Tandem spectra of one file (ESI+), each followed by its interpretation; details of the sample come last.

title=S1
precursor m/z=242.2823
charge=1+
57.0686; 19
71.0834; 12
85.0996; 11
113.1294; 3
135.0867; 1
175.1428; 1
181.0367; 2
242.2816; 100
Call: Ion formula C16H36N+; adduct and structure open. Likely class: Organonitrogen compounds. This scan alone may not settle the call. Estimated probability 0.92. Retention 2.6 min.

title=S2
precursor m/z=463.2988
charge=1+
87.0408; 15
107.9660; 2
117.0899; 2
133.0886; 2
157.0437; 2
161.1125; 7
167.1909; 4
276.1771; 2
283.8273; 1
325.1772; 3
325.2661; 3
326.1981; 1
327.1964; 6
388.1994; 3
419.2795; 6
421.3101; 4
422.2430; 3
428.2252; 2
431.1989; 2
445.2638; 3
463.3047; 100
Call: Best ion formula, uncertain: C25H44NaO6+. This scan alone may not settle the call. Retention 2.6 min.

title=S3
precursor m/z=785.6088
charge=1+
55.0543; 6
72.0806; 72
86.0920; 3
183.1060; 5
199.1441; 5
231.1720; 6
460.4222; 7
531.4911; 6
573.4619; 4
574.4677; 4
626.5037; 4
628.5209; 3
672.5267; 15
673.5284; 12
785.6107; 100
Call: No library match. Formula: undetermined. Low-mass fragments fit 72.0806 C4H10N+, 55.0543 C4H7+. Retention 3.6 min.

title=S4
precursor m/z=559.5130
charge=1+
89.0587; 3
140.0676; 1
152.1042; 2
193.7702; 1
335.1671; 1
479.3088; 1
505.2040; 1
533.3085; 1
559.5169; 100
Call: Tentatively N-[2-(hexadecanoylamino)ethyl]hexadecanamide, CCCCCCCCCCCCCCCC(=O)NCCNC(=O)CCCCCCCCCCCCCCC or a related isomer (C34H68N2O2, [M+Na]+). Likely class: Fatty Acyls. Another ion of the same compound would help confirm this. Estimated probability 0.62. Retention 2.8 min.

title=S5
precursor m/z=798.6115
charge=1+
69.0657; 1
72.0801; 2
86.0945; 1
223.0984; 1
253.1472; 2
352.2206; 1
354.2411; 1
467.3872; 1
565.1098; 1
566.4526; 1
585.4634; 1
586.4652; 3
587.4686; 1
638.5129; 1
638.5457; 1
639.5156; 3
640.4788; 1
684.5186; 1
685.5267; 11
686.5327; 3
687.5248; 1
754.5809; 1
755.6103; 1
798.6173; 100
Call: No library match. Formula: undetermined. Low-mass fragments fit 86.0945 C5H12N+, 72.0801 C4H10N+. Retention 3.5 min.

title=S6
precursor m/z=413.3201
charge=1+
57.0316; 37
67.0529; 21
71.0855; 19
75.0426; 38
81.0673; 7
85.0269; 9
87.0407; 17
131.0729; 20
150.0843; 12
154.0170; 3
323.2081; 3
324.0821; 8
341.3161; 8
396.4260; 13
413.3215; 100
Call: Best ion formula, uncertain: C24H45O5+. This scan alone may not settle the call. Retention 2.9 min.

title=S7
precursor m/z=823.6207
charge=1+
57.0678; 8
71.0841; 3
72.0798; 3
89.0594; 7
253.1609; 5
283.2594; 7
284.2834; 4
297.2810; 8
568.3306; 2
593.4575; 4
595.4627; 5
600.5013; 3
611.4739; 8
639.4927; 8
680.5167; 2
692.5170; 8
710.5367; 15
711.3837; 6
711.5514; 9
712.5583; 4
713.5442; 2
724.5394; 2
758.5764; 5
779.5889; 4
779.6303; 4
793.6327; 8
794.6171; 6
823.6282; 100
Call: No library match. Formula: undetermined. Mass differences fit CO2 to 779.6303. Low-mass fragments fit 89.0594 C4H9O2+, 72.0798 C4H10N+, 71.0841 C5H11+. Commonly read as 89.0594 (polyethylene glycol unit), though other structures fit. Retention 3.6 min.

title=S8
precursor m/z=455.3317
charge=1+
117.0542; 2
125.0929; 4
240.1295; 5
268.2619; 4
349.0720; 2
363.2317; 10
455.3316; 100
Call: Best ion formula, uncertain: C24H48NaO6+. This scan alone may not settle the call. Retention 2.9 min.

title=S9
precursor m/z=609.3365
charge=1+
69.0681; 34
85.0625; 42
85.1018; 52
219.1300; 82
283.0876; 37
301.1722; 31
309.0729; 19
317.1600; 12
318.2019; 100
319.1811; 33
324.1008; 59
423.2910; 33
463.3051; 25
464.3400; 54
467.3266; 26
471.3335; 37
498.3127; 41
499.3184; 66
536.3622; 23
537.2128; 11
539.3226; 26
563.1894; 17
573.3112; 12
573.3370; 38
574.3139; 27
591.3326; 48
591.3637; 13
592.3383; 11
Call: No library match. Formula: undetermined. Low-mass fragments fit 85.1018 C6H13+, 69.0681 C5H9+. Retention 2.8 min.

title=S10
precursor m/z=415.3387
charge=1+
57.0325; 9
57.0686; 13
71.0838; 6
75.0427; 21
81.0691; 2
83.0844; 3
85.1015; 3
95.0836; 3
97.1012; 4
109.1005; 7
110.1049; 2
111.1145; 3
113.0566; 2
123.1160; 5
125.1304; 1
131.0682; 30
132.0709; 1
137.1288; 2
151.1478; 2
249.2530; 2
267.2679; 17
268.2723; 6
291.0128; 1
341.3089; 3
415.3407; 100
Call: C24H47O5+; most likely C24H46O5 as [M+H]+. No structure assigned. Estimated probability 0.78. Retention 2.8 min.

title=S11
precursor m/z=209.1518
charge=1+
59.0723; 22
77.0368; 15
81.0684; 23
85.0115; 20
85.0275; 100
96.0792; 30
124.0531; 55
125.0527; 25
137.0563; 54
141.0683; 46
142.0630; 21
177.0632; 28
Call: Best ion formula, uncertain: C13H21O2+. May be an in-source fragment. Much of the strong signal is not assigned to this ion. Retention 2.6 min.

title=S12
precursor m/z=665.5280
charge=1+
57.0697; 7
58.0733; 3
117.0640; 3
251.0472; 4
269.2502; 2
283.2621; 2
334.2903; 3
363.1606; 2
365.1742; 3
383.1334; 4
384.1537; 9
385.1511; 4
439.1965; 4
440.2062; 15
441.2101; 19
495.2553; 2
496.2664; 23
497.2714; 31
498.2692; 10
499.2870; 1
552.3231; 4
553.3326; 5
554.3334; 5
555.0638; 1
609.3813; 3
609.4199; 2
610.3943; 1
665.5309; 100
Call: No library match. Formula: undetermined. Low-mass fragments fit 117.0640 C4H9N2O2+, 57.0697 C4H9+. Retention 3.7 min.

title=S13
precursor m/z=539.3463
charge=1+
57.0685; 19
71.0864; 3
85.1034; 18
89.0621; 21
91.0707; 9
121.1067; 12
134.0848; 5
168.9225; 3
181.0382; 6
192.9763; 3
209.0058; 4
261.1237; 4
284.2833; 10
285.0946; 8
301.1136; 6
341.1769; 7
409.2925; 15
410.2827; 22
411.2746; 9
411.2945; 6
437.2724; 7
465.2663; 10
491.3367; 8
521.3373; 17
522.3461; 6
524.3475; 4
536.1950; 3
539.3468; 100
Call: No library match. Formula: undetermined. Mass differences fit H2O to 521.3373. Low-mass fragments fit 71.0864 C5H11+, 57.0685 C4H9+. Retention 2.8 min.

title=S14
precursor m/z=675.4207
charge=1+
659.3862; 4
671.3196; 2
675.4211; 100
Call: C40H60NaO7+; most likely C40H60O7 as [M+Na]+. No structure assigned. This scan alone may not settle the call. Estimated probability 0.71. Retention 3.3 min.

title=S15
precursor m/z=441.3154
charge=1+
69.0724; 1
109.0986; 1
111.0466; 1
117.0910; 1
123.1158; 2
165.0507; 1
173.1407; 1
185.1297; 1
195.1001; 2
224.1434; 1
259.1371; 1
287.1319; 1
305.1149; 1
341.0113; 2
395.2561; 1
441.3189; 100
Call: Reads as siloxane background ion. This scan alone may not settle the call. Estimated probability 0.93. Retention 2.7 min.

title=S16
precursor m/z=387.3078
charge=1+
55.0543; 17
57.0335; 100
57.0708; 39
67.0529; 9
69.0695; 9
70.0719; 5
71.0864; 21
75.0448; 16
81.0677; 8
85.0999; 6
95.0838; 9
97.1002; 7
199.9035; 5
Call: C22H43O5+; most likely C22H42O5 as [M+H]+. No structure assigned. Estimated probability 0.81. Retention 2.6 min.

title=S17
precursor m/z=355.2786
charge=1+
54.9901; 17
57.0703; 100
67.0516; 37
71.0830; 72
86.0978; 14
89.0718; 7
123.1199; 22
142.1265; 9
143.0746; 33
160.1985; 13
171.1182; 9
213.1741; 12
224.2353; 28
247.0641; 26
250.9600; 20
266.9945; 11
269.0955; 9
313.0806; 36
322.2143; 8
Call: Reads as siloxane background ion. This scan alone may not settle the call. Estimated probability 0.93. Retention 2.7 min.

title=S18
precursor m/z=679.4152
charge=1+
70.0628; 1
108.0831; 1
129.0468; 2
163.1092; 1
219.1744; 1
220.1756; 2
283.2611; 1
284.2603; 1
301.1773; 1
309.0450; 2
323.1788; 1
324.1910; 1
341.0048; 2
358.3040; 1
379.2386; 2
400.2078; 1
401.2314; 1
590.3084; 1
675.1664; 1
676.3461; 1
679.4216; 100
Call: Ion formula C39H60NaO8+; adduct and structure open. Another ion of the same compound would help confirm this. Retention 2.8 min.

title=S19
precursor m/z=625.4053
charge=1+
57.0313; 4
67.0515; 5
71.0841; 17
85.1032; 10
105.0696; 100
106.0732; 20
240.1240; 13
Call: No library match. Formula: undetermined. Low-mass fragments fit 105.0696 C8H9+, 71.0841 C5H11+. Retention 3.2 min.

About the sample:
Organism: Antarctic bacteria
MS platform: Agilent QTOF
Treatment: sodium nitroprusside (SNP)
Medium: YEME
Data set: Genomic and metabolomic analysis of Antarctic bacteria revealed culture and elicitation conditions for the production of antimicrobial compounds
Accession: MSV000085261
